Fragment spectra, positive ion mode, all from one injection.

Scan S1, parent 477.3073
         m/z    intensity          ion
     53.9830          8.6
     97.0659         10.1     C6H9O+
     97.1014          9.4     C7H13+
    101.0655          8.3
    109.1004         12.5     C8H13+
    111.0821          8.1    C7H11O+
    125.0959        100.0    C8H13O+
    135.0107          8.3
    135.1183         23.5    C10H15+
    136.1178         11.9
    143.1073         47.9   C8H15O2+
    153.1258         43.1
    154.1312         26.6
    155.0200          8.1    C3H7O7+
    171.1382         32.5  C10H19O2+
    208.0591          8.6
    278.1932          8.8
    339.2890         12.3  C21H39O3+
Annotation: Likely formula C24H44O9 ([M+H]+, ion C24H45O9+). Confidence 0.80. Retention 33.1 min.
Possible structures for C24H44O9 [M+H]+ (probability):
CCCCCCCC(CC(=O)O)OC(=O)CC(CCCCC)OC1OC(C)C(O)C(O)C1O 30%
CCCCCCCCCCCC(CC(=O)O)OC(=O)CC(C)OC1OC(C)C(O)C(O)C1O 12%
CCCCCCCC(CC(=O)OC(CCCCC)CC(=O)O)OC1OC(C)C(O)C(O)C1O (in silico) 6%
CCCCCCCCCC(CC(=O)O)OC(=O)CC(CCC)OC1OC(C)C(O)C(O)C1O 6%
other 46%

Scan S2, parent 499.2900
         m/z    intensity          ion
     90.9788          6.9    C3NaO2+
    125.0914          7.6
    139.8689          8.5
    158.9639         19.2
    169.0499         19.9    C8H9O4+
    183.0984         53.0 C8H16NaO3+
    184.1079          9.5
    187.0543         19.5
    211.1297          9.8 C10H20NaO3+
    226.9494         13.3
    329.1584         49.9
    330.1652         14.2
    353.2316         75.8
    354.2339         17.8
    355.2532         10.0
    357.1895          8.6
    459.2448          6.6
    499.2875        100.0 C24H44NaO9+ (precursor)
Annotation: [M+Na]+ of C24H44O9; a weak lead is CCCCCCCC(CC(=O)O)OC(=O)CC(CCCCC)OC1OC(C)C(O)C(O)C1O or something close to it. Class: Fatty Acyls. Confidence 0.52. Retention 33.2 min.
Possible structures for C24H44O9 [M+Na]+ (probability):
CCCCCCCC(CC(=O)O)OC(=O)CC(CCCCC)OC1OC(C)C(O)C(O)C1O 14%
CCCCCCCC(CC(=O)OC(CCCCC)CC(=O)O)OC1OC(C)C(O)C(O)C1O (in silico) 5%
other 81%

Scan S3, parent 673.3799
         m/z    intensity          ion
    138.0497          6.9
    189.0163          5.1
    200.9477          8.2
    211.1313          5.0
    314.3511          5.3
    315.1086         26.7  C14H19O8+
    333.1055          5.3 C10H21O12+
    333.9453          5.3
    336.9272          5.8
    381.2640         44.6
    382.2644         14.3
    483.7526          5.6
    503.2474         29.3
    504.2523          9.2
    505.2624          6.4
    527.3170         25.0 C26H48NaO9+
    528.3315          5.0
    673.3763        100.0 C32H58NaO13+ (precursor)
Annotation: Best ion formula, uncertain: C32H58NaO13+. Confidence 0.77. Retention 34.0 min.
Possible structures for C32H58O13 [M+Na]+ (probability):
Rha-Rha-C10-C10, CCCCCCCC(CC(=O)O)OC(=O)CC(CCCCCCC)OC1OC(C)C(O)C(O)C1OC1OC(C)C(O)C(O)C1O 39%
CCCCCCCC(CC(=O)O)OC(=O)CC(CCCCCCC)OC1OC(C)C(O)C(OC2OC(C)C(O)C(O)C2O)C1O 10%
CCCCCC(C)C(CC(=O)O)OC(=O)CC(OC1OC(C)C(O)C(O)C1OC1OC(C)C(O)C(O)C1O)C(C)CCCCC 5%
CC1OC(OC2C(OCCCCCCCCCC(=O)OCCCCCCCCCC(=O)O)OC(C)C(O)C2O)C(O)C(O)C1O 3%
other 43%

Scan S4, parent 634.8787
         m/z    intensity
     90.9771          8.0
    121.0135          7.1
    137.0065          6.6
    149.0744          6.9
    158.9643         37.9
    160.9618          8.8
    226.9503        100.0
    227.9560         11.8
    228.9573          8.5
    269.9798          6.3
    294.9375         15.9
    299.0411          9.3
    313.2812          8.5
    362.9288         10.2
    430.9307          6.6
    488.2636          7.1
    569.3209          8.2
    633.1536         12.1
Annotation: Likely inorganic or metal-containing ion. Confidence 0.80. Retention 34.9 min.

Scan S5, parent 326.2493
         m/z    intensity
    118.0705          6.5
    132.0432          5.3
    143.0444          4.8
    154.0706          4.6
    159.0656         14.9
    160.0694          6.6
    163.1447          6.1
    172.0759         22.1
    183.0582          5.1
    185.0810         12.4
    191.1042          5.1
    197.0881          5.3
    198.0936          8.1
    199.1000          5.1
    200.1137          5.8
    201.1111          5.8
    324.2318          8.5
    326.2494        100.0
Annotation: Composition C22H32NO+; not identified further. Retention 34.9 min.

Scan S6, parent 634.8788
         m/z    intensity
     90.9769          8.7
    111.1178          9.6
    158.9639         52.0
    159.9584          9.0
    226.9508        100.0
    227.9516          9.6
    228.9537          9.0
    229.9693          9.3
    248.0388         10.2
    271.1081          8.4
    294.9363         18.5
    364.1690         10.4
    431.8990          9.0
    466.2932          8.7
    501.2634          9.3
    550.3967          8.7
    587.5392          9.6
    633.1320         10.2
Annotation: Likely inorganic or metal-containing ion. This scan alone may not settle the call. Confidence 0.78. Retention 35.6 min.

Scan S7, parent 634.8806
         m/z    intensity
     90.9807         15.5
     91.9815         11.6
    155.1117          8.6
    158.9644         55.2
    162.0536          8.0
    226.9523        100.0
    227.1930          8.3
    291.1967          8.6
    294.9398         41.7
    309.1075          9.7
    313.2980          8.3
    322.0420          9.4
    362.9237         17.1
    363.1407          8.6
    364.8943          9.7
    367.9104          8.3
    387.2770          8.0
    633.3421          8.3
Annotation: Likely inorganic or metal-containing ion. This scan alone may not settle the call. Confidence 0.78. Retention 35.9 min.

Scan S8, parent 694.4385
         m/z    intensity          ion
    129.0524         39.1
    135.1165         24.1    C10H15+
    147.0630         23.4
    153.1272         61.7   C10H17O+
    157.0480         23.4
    161.1338         23.4    C12H17+
    171.1375         68.9  C10H19O2+
    179.1416         29.1   C12H19O+
    189.1483         24.5  C10H21O3+
    213.0789         45.6
    239.0942         26.0
    257.1043         29.9
    258.1059         26.8
    275.1211         24.5
    315.1006         49.0  C21H15O3+
    407.2783        100.0
    503.2510         33.0
    553.3384         19.9
Annotation: Best ion formula, uncertain: C34H64NO13+. This scan alone may not settle the call. Confidence 0.75. Retention 36.1 min.

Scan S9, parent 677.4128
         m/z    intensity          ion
     95.0492         14.3     C6H7O+
    129.0556         38.4    C6H9O3+
    137.1312         30.7    C10H17+
    147.0635         32.8
    153.0534         26.2    C8H9O3+
    153.1266         31.7   C10H17O+
    161.1363         24.1
    171.1392         28.8  C10H19O2+
    179.1419         27.2   C12H19O+
    189.1478         14.6  C10H21O3+
    197.1534         16.7  C12H21O2+
    200.9517         18.8    C2HO11+
    226.9555         25.9
    239.0927         51.3  C12H15O5+
    240.0859         17.2
    270.9849         24.1
    275.1176         28.8
    293.1253        100.0  C12H21O8+
Annotation: Likely formula C34H60O13 ([M+H]+, ion C34H61O13+). Confidence 0.75. Retention 36.1 min.
Possible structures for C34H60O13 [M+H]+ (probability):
CCCCCCCC=CC(CC(=O)O)OC(=O)CC(CCCCCCC)OC1OC(C)C(O)C(O)C1OC1OC(C)C(O)C(O)C1O (in silico) 10%
CCCCCC=CCCC(CC(=O)OC(CCCCCCC)CC(=O)O)OC1OC(C)C(O)C(O)C1OC1OC(C)C(O)C(O)C1O 3%
other 87%

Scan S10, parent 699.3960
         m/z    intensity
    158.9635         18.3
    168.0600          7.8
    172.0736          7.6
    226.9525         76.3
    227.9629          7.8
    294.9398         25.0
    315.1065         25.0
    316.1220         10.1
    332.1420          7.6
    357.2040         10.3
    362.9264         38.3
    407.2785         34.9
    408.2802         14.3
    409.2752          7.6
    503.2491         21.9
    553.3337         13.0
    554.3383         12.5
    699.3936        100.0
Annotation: Composition C34H60NaO13+; not identified further. This scan alone may not settle the call. Retention 36.2 min.

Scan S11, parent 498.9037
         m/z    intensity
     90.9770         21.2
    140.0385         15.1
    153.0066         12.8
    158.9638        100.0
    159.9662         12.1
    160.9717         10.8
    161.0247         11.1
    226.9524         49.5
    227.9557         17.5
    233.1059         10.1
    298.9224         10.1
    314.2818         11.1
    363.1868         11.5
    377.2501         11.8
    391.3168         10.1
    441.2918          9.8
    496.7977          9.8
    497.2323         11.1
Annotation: Likely inorganic or metal-containing ion. This scan alone may not settle the call. Confidence 0.78. Retention 36.7 min.

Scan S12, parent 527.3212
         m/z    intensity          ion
    164.0095          6.3
    169.0433         23.1
    193.0531          5.8
    193.1167          6.0
    211.1304         59.3 C10H20NaO3+
    212.1290          7.8
    229.1322          5.6
    255.1354          5.5
    342.3196          6.0
    348.9587          7.3
    357.1891         83.2
    358.1926         24.3
    359.2018          9.3 C16H32NaO7+
    381.2646         52.5
    382.2603         13.2
    393.2153          9.3  C18H33O9+
    525.2823         12.7
    527.3224        100.0 C26H48NaO9+ (precursor)
Annotation: [M+Na]+ of C26H48O9; probably Rha-C10-C10, CCCCCCCC(CC(=O)O)OC(=O)CC(CCCCCCC)OC1OC(C)C(O)C(O)C1O or a near isomer. Confidence 0.76. Retention 36.7 min.
Possible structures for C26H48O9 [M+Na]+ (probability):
Rha-C10-C10, CCCCCCCC(CC(=O)O)OC(=O)CC(CCCCCCC)OC1OC(C)C(O)C(O)C1O 76%
other 24%

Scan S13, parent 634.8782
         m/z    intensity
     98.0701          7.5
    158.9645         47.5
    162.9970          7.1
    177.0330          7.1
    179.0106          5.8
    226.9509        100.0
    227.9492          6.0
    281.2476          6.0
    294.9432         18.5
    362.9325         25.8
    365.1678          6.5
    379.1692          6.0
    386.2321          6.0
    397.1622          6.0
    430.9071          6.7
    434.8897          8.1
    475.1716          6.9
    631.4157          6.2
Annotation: Likely inorganic or metal-containing ion. This scan alone may not settle the call. Confidence 0.78. Retention 36.8 min.

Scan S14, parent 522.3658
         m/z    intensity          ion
     97.0653         10.6     C6H9O+
    107.0860          6.8     C8H11+
    111.0434          5.1    C6H7O2+
    111.1125          4.0
    115.0731          4.8
    129.0565          4.6
    135.1163         34.9    C10H15+
    136.1251          3.4
    147.0655          9.6   C6H11O4+
    153.0840          4.8
    153.1275        100.0   C10H17O+
    154.1300          9.1
    171.1374         48.5  C10H19O2+
    172.1422         11.5
    189.1416          8.2
    211.1277          4.8
    357.1849          9.1
    381.2639          7.4
Annotation: [M+NH4]+ of C26H48O9; a weak lead is Rha-C10-C10, CCCCCCCC(CC(=O)O)OC(=O)CC(CCCCCCC)OC1OC(C)C(O)C(O)C1O or something close to it. Confidence 0.68. Retention 36.9 min.
Possible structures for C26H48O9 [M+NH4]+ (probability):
Rha-C10-C10, CCCCCCCC(CC(=O)O)OC(=O)CC(CCCCCCC)OC1OC(C)C(O)C(O)C1O 68%
CCCCCCCCC(OC(=O)CC(CCCCCCC)OC1OC(C)C(O)C(O)C1O)C(=O)O 4%
other 28%

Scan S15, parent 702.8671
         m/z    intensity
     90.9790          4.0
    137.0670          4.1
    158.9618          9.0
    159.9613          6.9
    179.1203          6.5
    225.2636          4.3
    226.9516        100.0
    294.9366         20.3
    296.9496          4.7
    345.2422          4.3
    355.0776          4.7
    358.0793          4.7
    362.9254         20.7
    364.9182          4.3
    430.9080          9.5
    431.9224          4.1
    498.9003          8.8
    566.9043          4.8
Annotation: Likely salt cluster ion: C7H14O21P2Na9+. This scan alone may not settle the call. Confidence 0.80. Retention 37.3 min.

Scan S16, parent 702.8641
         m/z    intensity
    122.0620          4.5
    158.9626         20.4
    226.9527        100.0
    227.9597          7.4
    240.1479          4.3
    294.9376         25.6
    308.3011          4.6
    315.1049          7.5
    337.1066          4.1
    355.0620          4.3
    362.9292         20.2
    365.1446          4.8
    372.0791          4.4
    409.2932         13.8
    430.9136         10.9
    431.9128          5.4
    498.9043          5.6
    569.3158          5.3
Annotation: Likely salt cluster ion: C7H14O21P2Na9+. This scan alone may not settle the call. Confidence 0.80. Retention 37.8 min.

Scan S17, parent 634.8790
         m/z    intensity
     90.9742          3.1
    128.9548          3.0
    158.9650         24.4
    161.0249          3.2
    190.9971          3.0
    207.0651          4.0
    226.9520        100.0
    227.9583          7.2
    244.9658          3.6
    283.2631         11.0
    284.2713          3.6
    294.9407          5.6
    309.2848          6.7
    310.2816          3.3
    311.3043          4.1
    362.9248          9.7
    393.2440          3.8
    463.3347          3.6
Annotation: Likely inorganic or metal-containing ion. This scan alone may not settle the call. Confidence 0.78. Retention 37.8 min.

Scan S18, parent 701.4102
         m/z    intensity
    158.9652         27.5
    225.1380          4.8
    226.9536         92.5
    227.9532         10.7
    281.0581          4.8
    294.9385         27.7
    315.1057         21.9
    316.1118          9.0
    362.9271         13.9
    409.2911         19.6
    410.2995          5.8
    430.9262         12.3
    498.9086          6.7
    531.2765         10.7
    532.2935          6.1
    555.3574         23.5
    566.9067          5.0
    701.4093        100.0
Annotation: Composition C34H62NaO13+; not identified further. This scan alone may not settle the call. Retention 37.8 min.

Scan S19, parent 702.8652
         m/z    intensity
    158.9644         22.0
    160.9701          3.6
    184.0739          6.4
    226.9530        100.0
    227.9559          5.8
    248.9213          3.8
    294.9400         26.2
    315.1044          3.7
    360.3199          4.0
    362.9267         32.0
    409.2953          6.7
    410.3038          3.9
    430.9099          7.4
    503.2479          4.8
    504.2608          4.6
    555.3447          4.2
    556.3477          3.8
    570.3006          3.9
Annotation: Likely salt cluster ion: C7H14O21P2Na9+. This scan alone may not settle the call. Confidence 0.77. Retention 38.2 min.

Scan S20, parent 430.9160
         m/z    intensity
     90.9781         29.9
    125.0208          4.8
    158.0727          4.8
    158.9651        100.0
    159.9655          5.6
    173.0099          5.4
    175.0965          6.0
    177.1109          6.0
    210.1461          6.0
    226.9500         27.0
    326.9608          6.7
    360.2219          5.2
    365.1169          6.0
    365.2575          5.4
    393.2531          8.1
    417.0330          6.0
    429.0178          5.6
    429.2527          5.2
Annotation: Likely inorganic or metal-containing ion. Confidence 0.80. Retention 38.4 min.

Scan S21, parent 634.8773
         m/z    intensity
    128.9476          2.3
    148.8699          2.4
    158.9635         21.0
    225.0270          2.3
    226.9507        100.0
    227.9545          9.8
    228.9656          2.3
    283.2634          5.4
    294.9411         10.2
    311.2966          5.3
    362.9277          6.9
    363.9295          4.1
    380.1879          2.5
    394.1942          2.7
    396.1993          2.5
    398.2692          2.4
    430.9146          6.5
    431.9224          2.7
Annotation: Likely inorganic or metal-containing ion. This scan alone may not settle the call. Confidence 0.78. Retention 38.6 min.

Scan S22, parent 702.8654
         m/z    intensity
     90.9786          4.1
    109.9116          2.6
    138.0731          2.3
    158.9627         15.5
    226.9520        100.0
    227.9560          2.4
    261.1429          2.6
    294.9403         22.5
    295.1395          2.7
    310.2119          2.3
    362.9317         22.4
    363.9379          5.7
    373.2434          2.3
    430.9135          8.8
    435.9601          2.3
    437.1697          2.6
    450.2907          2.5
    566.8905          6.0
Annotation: Likely salt cluster ion: C7H14O21P2Na9+. This scan alone may not settle the call. Confidence 0.80. Retention 38.8 min.

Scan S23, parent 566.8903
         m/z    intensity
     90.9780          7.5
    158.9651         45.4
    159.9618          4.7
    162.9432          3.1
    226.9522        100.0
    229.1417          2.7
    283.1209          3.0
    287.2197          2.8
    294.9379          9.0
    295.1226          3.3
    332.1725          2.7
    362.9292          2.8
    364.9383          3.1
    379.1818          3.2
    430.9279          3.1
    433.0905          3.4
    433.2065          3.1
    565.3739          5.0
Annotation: Likely inorganic or metal-containing ion. Confidence 0.80. Retention 38.8 min.

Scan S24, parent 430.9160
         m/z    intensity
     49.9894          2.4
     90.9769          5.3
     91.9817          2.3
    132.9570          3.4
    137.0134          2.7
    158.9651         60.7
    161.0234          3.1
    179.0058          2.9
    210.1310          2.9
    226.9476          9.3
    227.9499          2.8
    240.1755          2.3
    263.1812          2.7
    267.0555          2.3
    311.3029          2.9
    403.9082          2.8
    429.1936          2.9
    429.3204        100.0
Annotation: Likely inorganic or metal-containing ion. Confidence 0.80. Retention 39.1 min.

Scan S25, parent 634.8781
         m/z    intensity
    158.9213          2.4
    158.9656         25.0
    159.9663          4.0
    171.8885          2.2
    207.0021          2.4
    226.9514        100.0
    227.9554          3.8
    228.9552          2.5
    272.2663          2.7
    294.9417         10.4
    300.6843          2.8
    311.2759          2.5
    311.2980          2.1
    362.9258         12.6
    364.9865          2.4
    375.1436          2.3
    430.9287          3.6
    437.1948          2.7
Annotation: Likely inorganic or metal-containing ion. Confidence 0.80. Retention 39.1 min.

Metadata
Organism or sample type: Pseudomonas aeruginosa
Mass spectrometer: maXis
Preparation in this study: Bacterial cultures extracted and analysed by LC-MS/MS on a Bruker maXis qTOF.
Genotype: phzF2 transposon insertion mutant
Strain: PAO1 phzF2 transposon mutant
Dataset: Paeruginosa PAO1 - PhzF2 metabolomics
Repository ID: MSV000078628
